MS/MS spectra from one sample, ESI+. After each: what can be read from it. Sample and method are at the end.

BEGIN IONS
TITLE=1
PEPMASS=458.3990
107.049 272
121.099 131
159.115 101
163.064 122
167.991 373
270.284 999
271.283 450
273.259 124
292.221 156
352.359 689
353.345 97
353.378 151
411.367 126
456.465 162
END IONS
Best ion formula, uncertain: C30H52NO2+. Some main peaks are unassigned, so the spectrum may be mixed. Eluted at 9.2 min.

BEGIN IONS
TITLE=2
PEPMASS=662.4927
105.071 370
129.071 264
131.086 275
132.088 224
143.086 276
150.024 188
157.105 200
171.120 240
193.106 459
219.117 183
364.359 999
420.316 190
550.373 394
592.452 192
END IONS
Best ion formula, uncertain: C37H69NNaO7+. This ion alone may not settle the call. Eluted at 9.4 min.
Peak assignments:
m/z 105.071 C8H9+
m/z 131.086 C10H11+
m/z 143.086 C11H11+
m/z 193.106 C8H17O5+
m/z 219.117 C17H15+
m/z 364.359 C24H46NO+
m/z 550.373 C29H53NNaO7+

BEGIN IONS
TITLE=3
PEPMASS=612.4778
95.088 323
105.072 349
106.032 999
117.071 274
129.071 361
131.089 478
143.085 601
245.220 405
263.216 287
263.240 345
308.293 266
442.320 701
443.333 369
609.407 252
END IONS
Small ions: 117.071 C9H9+. Formula: undetermined. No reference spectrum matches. Eluted at 9.5 min.

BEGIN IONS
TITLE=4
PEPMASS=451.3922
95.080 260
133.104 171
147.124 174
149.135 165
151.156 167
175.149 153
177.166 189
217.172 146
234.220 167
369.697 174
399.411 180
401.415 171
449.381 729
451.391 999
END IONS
Small ions: 147.124 C5H15N4O+. Formula: undetermined. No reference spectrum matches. Eluted at 9.5 min.

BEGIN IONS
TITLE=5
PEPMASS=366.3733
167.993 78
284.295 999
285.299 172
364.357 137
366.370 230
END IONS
Tentatively N-cyclohexyloctadecanamide, CCCCCCCCCCCCCCCCCC(=O)NC1CCCCC1 or a related isomer (C24H47NO, [M+H]+). Eluted at 9.5 min.
Peak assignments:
m/z 284.295 C18H38NO+ (loss of C6H10)
m/z 366.370 precursor
Possible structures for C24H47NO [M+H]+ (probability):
N-cyclohexyloctadecanamide, CCCCCCCCCCCCCCCCCC(=O)NC1CCCCC1 0.63
none of these 0.37

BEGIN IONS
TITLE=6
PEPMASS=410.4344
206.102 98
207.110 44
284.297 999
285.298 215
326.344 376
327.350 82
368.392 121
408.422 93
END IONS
Ion formula C27H56NO+; adduct and structure open. This scan alone may not settle the call. Eluted at 9.6 min.

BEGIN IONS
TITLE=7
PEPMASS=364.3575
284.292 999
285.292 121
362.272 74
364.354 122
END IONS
Tentative formulas, best first: C24H46NO+ (35% of fragment height). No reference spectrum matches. Eluted at 9.6 min.

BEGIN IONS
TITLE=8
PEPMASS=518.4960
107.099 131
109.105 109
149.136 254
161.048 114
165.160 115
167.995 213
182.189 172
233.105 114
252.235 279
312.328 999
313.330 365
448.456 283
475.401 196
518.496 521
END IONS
Best ion formula, uncertain: C34H64NO2+. This scan alone may not settle the call. Eluted at 9.7 min.

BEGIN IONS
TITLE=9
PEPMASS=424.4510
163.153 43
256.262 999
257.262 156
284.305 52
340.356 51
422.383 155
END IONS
C28H58NO+; most likely C28H57NO as [M+H]+. No structure assigned. Eluted at 9.7 min.
Peak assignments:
m/z 256.262 C16H34NO+
m/z 340.356 C22H46NO+ (loss of C6H12)
Possible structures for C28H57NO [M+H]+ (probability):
N-dodecylhexadecanamide, CCCCCCCCCCCCCCCC(=O)NCCCCCCCCCCCC 0.20
none of these 0.80

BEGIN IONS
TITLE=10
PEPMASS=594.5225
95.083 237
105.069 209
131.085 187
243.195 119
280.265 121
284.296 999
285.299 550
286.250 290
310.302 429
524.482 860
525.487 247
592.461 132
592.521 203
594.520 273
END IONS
Small ions: 131.085 C10H11+, 105.069 C8H9+. Formula: undetermined. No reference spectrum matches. Eluted at 9.8 min.

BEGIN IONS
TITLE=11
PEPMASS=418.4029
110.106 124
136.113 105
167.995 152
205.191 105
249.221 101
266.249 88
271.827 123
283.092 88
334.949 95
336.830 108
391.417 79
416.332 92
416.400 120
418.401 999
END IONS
Best ion formula, uncertain: C26H53NNaO+. This ion alone may not settle the call. Eluted at 9.8 min.

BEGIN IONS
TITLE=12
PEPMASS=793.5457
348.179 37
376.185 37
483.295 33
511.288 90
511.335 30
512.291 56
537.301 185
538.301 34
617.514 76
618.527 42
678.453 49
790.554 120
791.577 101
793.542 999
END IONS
Precursor loses C6H8O6 to 617.514. Formula: undetermined. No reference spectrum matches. Eluted at 9.9 min.

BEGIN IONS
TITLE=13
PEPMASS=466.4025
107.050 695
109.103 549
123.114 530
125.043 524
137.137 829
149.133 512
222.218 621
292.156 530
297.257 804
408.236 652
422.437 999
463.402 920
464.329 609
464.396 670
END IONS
Small ions: 149.133 C11H17+. Formula: undetermined. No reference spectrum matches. Eluted at 10.0 min.

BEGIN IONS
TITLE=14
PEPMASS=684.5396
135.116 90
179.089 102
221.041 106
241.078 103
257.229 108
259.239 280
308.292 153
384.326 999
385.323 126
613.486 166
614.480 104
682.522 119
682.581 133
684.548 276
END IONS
Small ions: 135.116 C10H15+. Formula: undetermined. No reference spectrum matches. Eluted at 10.1 min.

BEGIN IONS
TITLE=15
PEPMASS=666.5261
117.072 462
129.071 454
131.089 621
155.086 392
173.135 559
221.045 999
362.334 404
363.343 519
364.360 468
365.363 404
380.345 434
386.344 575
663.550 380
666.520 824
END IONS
Small ions: 155.086 C12H11+. Formula: undetermined. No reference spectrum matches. Eluted at 10.1 min.

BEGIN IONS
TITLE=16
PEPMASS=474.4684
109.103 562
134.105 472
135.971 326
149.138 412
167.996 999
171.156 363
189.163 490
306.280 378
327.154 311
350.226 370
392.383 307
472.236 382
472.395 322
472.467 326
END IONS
Small ions: 149.138 C5H17N4O+. Formula: undetermined. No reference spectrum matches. Eluted at 10.1 min.

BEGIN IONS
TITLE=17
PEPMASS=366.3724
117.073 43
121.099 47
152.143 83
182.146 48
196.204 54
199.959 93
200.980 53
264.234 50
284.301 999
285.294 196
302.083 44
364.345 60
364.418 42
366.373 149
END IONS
Ion formula C24H48NO+; adduct and structure open. This scan alone may not settle the call. Some main peaks are unassigned, so the spectrum may be mixed. Eluted at 10.1 min.

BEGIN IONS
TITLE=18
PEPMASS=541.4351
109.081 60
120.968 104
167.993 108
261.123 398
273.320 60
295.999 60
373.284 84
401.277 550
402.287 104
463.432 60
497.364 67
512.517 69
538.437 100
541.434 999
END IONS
Tentative formulas, best first: C34H57N2O3+ (48% of fragment height). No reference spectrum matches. Eluted at 10.1 min.

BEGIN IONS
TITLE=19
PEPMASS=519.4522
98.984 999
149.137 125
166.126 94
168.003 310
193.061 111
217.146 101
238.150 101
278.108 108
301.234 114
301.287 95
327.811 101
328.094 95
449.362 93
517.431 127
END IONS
Best ion formula, uncertain: C30H64O4P+. Eluted at 10.1 min.

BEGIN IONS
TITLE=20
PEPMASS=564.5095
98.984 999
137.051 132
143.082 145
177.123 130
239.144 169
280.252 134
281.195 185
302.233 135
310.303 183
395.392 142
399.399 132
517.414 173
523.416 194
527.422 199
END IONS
Tentative formulas, best first: C32H71NO4P+ (43% of fragment height). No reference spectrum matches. Eluted at 10.1 min.

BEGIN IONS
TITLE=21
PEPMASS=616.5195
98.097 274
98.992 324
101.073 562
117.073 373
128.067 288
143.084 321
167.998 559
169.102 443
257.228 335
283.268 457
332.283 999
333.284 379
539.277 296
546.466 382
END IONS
Small ions: 98.097 C6H12N+. Formula: undetermined. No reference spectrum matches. Eluted at 10.2 min.

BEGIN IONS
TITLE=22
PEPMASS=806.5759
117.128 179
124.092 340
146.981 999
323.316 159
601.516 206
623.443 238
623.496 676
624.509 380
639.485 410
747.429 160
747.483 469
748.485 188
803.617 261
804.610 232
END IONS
Small ions: 117.128 C7H17O+. Formula: undetermined. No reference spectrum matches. Eluted at 10.2 min.

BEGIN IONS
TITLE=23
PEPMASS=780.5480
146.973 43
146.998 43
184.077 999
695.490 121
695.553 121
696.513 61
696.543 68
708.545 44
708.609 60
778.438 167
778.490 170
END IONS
Tentatively the lipid PC 36:5 (C44H78NO8P, [M+H]+). Eluted at 10.3 min.
Peak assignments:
m/z 184.077 C12H10NO+

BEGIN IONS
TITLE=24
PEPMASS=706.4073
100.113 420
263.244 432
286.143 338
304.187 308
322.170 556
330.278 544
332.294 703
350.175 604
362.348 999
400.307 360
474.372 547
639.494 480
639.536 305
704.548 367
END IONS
Small ions: 100.113 C6H14N+. Formula: undetermined. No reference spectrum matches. Eluted at 10.3 min.

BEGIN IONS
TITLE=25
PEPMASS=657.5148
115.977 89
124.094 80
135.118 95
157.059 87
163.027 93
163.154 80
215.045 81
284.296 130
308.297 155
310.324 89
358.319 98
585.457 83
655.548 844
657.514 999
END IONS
Small ions: 163.154 C6H19N4O+, 135.118 C10H15+. Formula: undetermined. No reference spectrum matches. Eluted at 10.3 min.

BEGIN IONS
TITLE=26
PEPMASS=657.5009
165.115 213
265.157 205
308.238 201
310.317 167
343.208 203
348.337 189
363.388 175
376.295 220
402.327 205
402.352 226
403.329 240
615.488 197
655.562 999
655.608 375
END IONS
Precursor loses C2H2O to 615.488. Formula: undetermined. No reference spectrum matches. Eluted at 10.3 min.

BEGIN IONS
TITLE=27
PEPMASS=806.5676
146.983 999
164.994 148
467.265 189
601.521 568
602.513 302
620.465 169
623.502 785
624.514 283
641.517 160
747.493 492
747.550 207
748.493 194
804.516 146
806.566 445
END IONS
Likely the lipid PC 38:6 (C46H80NO8P, [M+H]+). Eluted at 10.7 min.
Peak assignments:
m/z 146.983 C4H4O4P+
m/z 164.994 C4H6O5P+
m/z 602.513 C38H68NO4+
m/z 620.465 C33H67NO7P+
m/z 747.493 C43H72O8P+ (loss of C3H9N)
m/z 748.493 C42H71NO8P+ (loss of C4H10)
m/z 806.566 precursor

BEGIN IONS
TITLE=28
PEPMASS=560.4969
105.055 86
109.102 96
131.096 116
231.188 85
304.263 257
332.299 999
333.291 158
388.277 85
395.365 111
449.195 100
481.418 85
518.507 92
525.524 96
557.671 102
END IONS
Best ion formula, uncertain: C34H67NNaO3+. This ion alone may not settle the call. Eluted at 10.8 min.

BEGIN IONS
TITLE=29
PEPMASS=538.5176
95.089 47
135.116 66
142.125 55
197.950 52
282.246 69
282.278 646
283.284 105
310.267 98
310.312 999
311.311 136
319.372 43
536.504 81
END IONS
Best ion formula, uncertain: C34H68NO3+. This scan alone may not settle the call. Eluted at 10.9 min.

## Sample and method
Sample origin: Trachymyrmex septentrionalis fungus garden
Mass spectrometer: maXis
Extract: DCM:MeOH 2:1
Material: fungus garden
Method: C18 UHPLC, maXis Q-TOF ESI
Study: 20180213 NSF FGA metadata MassIVE
